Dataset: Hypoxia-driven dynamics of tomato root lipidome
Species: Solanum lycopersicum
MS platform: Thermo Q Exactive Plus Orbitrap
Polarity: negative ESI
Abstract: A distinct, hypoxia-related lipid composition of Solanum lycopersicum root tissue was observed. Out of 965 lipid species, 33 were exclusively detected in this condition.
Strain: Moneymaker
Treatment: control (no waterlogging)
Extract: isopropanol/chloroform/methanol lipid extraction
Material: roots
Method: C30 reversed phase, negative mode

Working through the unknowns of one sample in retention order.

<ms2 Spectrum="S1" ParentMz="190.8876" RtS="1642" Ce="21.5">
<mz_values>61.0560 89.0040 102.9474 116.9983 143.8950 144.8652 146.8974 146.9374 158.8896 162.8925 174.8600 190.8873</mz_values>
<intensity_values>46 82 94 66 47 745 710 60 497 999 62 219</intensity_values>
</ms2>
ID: Likely inorganic or metal-containing ion. The spectrum may be mixed.

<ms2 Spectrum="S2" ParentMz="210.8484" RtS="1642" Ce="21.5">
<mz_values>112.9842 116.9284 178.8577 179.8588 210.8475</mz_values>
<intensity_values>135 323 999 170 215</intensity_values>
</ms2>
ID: Likely inorganic or metal-containing ion. The spectrum may be mixed.

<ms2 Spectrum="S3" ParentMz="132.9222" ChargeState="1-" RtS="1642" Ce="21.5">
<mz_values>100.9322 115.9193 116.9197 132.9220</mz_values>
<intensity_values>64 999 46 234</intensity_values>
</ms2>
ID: Likely inorganic or metal-containing ion. A better scan would help confirm this.

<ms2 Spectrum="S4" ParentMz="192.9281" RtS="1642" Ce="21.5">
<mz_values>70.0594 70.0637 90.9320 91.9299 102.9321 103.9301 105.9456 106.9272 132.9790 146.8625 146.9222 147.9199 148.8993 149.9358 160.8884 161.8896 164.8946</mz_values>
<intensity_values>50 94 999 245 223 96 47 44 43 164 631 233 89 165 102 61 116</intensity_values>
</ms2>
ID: Likely inorganic or metal-containing ion.

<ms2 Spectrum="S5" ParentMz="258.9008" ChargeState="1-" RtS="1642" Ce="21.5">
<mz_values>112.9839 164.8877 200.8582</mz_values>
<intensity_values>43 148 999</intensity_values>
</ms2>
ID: Likely inorganic or metal-containing ion. A better scan would help confirm this.

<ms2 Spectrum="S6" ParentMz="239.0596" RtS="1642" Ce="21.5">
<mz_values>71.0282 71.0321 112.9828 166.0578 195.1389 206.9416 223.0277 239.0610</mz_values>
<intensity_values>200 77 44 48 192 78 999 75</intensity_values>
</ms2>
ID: Candidate ion formulas, none certain: C8H15O6S- (score 0.19, explains 33%).

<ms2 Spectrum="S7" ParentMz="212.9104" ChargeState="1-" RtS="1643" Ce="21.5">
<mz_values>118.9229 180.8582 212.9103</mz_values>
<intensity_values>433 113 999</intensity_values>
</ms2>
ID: Likely inorganic or metal-containing ion.

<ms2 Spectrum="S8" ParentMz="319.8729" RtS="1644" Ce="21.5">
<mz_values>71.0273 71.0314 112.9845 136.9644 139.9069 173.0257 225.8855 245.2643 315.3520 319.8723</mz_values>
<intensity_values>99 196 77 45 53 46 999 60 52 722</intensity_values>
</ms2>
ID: Likely inorganic or metal-containing ion.

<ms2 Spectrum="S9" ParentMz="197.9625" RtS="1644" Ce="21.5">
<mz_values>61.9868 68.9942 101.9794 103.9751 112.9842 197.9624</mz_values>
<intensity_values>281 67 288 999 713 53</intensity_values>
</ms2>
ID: Likely inorganic or metal-containing ion.

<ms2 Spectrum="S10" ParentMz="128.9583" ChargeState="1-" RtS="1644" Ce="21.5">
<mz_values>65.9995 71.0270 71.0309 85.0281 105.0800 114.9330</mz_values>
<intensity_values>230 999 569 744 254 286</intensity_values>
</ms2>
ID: Likely inorganic or metal-containing ion. A better scan would help confirm this. The spectrum may be mixed.

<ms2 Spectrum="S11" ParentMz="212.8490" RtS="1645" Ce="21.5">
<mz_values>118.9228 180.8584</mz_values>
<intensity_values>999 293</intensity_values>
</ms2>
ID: Likely inorganic or metal-containing ion. The spectrum may be mixed.

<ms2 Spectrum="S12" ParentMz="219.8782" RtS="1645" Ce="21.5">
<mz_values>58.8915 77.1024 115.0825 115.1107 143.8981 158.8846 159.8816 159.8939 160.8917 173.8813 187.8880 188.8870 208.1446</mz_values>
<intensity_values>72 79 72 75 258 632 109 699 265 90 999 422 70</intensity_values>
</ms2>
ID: Likely inorganic or metal-containing ion.

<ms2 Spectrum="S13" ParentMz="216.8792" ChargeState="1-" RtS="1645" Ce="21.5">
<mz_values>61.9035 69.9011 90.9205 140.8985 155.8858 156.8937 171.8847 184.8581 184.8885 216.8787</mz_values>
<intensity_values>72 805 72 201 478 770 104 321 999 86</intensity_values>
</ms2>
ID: Likely inorganic or metal-containing ion.

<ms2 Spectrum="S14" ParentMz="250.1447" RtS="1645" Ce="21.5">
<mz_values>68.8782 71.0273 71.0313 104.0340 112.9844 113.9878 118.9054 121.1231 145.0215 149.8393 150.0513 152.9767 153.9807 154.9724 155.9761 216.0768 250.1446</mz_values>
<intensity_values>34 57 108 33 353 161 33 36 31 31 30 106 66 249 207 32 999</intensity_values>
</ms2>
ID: Likely inorganic or metal-containing ion. The spectrum may be mixed.

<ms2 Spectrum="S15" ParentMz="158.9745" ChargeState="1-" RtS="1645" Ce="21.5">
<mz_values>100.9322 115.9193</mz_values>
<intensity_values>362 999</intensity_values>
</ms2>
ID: Likely inorganic or metal-containing ion.

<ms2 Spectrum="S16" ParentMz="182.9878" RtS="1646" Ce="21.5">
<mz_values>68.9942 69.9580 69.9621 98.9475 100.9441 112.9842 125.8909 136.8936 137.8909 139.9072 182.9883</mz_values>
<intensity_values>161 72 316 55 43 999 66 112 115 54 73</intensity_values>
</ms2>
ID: Likely inorganic or metal-containing ion.
